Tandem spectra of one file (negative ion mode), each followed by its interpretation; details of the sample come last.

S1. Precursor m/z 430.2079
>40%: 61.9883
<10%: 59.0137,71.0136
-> Tentative composition C20H32NO9-. Energy setting: 27.5.

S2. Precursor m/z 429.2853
>40%: 59.0137 [C2H3O2-]
10-40%: 295.2272
-> Tentative composition C23H41O7-. Energy setting: 27.5.

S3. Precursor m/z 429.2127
>40%: 59.0138 [C2H3O2-]
<10%: 71.0138
-> C21H33O9-; most likely C21H34O9 as [M-H]-. No structure assigned. Energy setting: 27.5.

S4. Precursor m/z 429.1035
>40%: 115.0037 [C4H3O4-],175.0246 [C6H7O6-]
10-40%: 59.0138 [C2H3O2-],71.0138 [C3H3O2-],87.0087 [C3H3O3-],133.0143 [C4H5O5-]
<10%: 61.9882,135.0454 [C8H7O2-],179.0347 [C9H7O4-],193.0506 [C10H9O4-]
-> Tentative composition C18H21O12-. Energy setting: 27.5.

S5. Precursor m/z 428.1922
>40%: 156.1029 [C8H14NO2-],158.1185 [C8H16NO2-],312.1815 [C16H26NO5- (loss of C4H4O4)]
10-40%: 71.0138 [C3H3O2-],96.9601,99.0088 [C4H3O3-],111.0452 [C6H7O2-],115.0764 [C6H11O2-],127.0765 [C7H11O2-]
<10%: 59.0138 [C2H3O2-],85.0658 [C5H9O-],114.0926 [C6H12NO-],115.0037 [C4H3O4-],129.0558 [C6H9O3-],133.0144 [C4H5O5-],171.0663 [C8H11O4-],196.0978 [C10H14NO3-],313.1853
-> C20H30NO9-; most likely C20H31NO9 as [M-H]-. No structure assigned. Energy setting: 27.5.

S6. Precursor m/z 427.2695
>40%: 59.0138 [C2H3O2-]
<10%: 61.9883,293.2126 [C18H29O3- (loss of C5H10O4)]
-> Tentative composition C23H39O7-. Energy setting: 27.5.

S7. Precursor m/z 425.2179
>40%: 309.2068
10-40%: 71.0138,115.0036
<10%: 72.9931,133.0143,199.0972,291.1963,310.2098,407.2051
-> C22H33O8-; most likely C22H34O8 as [M-H]-. No structure assigned. Energy setting: 27.5.

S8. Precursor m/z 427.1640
>40%: 96.9601 [HO4S-],427.1635 [C17H31O10S- (precursor)]
10-40%: 134.0373 [C8H6O2-•],311.1133
<10%: 59.0138 [C2H3O2-],71.0137 [C3H3O2-],109.0295 [C6H5O2-],115.0037 [C4H3O4-],133.0140,135.0454 [C8H7O2-],136.0166,137.0246 [C7H5O3-],151.0399 [C8H7O3-],231.1024 [C14H15O3- (loss of C3H16O7S)],241.0021 [C6H9O8S- (loss of C11H22O2)],293.1032 [C15H17O6- (loss of C2H14O4S)]
-> Tentative composition C17H31O10S-. Energy setting: 27.5.

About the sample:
Study organism: Solanum nigrum
Instrument: Q Exactive
Project: Reference metabolome of Solanum nigrum, several tissues, redundant spectra removed
